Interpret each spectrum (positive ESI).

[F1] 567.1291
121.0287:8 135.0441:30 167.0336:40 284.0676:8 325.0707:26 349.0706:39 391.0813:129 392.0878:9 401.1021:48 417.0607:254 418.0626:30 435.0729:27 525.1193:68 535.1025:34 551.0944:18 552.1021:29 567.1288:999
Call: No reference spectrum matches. No confident formula. Retention 307 s.

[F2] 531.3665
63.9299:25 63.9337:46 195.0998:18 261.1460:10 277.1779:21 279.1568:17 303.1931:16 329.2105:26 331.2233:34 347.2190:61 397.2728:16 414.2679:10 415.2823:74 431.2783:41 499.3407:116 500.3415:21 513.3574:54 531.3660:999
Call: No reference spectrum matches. No confident formula. Retention 307 s.

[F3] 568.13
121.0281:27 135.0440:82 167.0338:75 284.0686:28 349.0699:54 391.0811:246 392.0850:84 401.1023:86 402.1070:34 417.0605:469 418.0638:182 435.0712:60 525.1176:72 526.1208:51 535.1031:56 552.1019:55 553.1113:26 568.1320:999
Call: C32H23O10+; most likely C32H22O10 as [M+H]+. No structure assigned. What was isolated is the M+1 isotope of that ion. Retention 307 s.

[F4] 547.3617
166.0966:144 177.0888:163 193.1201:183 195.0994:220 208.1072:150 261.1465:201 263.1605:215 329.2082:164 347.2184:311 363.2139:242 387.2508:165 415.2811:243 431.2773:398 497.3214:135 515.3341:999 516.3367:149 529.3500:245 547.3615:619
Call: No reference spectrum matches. No confident formula. Retention 308 s.

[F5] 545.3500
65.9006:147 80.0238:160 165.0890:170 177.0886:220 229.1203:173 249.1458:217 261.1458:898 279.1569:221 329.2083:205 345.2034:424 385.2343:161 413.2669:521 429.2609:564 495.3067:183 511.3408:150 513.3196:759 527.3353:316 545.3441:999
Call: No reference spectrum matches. No confident formula. Small ions: 80.0238 C3H2N3+. Retention 308 s.

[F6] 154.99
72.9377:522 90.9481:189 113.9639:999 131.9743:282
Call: Reads as inorganic or metal-containing ion. Retention 308 s.

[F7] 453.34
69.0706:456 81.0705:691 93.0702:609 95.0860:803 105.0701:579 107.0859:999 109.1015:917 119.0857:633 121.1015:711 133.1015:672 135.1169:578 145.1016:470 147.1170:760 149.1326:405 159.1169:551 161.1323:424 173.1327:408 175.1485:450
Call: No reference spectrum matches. No confident formula. Small ions: 173.1327 C13H17+, 161.1323 C12H17+, 159.1169 C12H15+, 149.1326 C11H17+, 145.1016 C11H13+, 119.0857 C9H11+, 109.1015 C8H13+, 107.0859 C8H11+, 105.0701 C8H9+, 95.0860 C7H11+, 93.0702 C7H9+, 81.0705 C6H9+, 69.0706 C5H9+. Retention 309 s.

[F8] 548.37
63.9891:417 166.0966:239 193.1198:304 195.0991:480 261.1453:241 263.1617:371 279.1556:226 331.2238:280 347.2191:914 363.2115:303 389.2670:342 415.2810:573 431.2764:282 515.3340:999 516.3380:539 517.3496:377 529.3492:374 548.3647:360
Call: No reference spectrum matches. No confident formula. Retention 309 s.

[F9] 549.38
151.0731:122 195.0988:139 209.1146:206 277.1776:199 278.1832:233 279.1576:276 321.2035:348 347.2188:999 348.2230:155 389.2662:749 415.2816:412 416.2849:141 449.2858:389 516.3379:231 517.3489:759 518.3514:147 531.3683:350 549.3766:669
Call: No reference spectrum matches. No confident formula. Retention 309 s.

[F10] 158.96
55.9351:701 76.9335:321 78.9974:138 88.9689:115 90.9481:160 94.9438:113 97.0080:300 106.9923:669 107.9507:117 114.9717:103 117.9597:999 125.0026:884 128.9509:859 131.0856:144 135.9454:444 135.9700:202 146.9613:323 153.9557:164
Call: Reads as calcium adduct ion (CaC4H2NO2Na+). Retention 309 s.

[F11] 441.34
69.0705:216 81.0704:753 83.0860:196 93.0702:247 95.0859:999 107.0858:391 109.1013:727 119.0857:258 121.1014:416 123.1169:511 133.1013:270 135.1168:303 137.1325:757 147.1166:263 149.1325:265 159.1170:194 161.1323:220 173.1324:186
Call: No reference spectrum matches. No confident formula. Small ions: 173.1324 C13H17+, 161.1323 C12H17+, 159.1170 C12H15+, 149.1325 C11H17+, 137.1325 C10H17+, 123.1169 C9H15+, 119.0857 C9H11+, 109.1013 C8H13+, 107.0858 C8H11+, 95.0859 C7H11+, 93.0702 C7H9+, 83.0860 C6H11+, 81.0704 C6H9+, 69.0705 C5H9+. Retention 310 s.

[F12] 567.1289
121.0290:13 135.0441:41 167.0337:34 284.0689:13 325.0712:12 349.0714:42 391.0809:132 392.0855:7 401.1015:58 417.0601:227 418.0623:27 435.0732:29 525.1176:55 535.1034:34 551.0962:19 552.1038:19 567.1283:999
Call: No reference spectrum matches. No confident formula. Retention 310 s.

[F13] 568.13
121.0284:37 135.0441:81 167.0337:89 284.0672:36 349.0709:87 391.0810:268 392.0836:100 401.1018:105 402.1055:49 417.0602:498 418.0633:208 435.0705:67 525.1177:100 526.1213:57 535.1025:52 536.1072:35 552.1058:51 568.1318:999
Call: C32H23O10+; most likely C32H22O10 as [M+H]+. No structure assigned. What was isolated is the M+1 isotope of that ion. Retention 311 s.

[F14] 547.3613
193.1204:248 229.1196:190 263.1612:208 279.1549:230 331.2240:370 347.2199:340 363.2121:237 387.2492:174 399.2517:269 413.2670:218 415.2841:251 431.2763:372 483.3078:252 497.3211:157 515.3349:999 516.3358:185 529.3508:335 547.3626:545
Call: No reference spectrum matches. No confident formula. Retention 311 s.

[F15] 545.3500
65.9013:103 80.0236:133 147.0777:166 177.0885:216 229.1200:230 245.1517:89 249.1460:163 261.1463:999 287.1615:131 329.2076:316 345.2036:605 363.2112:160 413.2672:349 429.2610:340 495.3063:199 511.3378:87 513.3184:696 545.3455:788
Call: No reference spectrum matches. No confident formula. Small ions: 80.0236 C3H2N3+. Retention 311 s.

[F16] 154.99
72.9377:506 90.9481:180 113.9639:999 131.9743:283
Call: Reads as inorganic or metal-containing ion. Retention 311 s.

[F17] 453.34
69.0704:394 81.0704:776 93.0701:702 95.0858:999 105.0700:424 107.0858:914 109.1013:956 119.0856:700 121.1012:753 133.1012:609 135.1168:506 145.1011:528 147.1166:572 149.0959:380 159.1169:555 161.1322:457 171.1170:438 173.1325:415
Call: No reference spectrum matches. No confident formula. Small ions: 173.1325 C13H17+, 171.1170 C13H15+, 161.1322 C12H17+, 159.1169 C12H15+, 145.1011 C11H13+, 119.0856 C9H11+, 109.1013 C8H13+, 107.0858 C8H11+, 105.0700 C8H9+, 95.0858 C7H11+, 93.0701 C7H9+, 81.0704 C6H9+, 69.0704 C5H9+. Retention 312 s.

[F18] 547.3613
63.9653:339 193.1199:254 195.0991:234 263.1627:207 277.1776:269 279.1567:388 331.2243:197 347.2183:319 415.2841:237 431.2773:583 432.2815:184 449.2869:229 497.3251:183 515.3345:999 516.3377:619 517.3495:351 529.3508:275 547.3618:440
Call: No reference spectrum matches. No confident formula. Retention 312 s.

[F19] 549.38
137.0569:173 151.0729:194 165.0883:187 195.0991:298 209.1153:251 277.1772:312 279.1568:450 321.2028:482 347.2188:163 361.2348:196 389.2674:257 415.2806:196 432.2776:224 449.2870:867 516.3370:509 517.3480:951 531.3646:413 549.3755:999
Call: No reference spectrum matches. No confident formula. Retention 313 s.

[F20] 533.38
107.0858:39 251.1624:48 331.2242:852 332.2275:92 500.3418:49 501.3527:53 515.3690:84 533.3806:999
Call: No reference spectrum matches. No confident formula. Retention 313 s.

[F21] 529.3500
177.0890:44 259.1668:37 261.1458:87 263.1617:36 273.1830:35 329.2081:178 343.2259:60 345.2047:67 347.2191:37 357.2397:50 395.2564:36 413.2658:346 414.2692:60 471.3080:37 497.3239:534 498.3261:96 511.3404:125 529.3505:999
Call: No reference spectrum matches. No confident formula. Retention 313 s.

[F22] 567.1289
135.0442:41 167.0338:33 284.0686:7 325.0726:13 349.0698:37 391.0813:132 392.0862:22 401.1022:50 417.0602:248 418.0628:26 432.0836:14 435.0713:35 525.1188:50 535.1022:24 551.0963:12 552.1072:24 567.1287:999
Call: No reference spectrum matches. No confident formula. Retention 314 s.

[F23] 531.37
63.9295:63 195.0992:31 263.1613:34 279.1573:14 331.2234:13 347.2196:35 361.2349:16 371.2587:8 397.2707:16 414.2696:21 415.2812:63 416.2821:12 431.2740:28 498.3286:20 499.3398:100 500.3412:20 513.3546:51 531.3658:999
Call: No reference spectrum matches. No confident formula. Retention 314 s.

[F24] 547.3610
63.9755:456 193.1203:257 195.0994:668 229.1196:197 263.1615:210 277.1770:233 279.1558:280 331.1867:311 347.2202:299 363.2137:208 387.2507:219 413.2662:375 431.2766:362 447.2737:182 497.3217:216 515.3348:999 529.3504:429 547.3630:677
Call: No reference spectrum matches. No confident formula. Retention 315 s.

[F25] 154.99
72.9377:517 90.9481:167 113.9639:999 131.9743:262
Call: Reads as inorganic or metal-containing ion. Retention 315 s.

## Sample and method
Species: Euphorbiaceae
MS platform: Q-Exactive Plus
Preparation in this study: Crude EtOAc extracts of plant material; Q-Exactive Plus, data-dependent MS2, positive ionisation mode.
Method: Q-Exactive Plus, ddMS2, positive mode
Extract: ethyl acetate
Material: plant crude extract
Setting: New Caledonia
Project: New Caledonian Euphorbiaceae part1
Keywords: euphorbiaceae, new-caledonia
Accession: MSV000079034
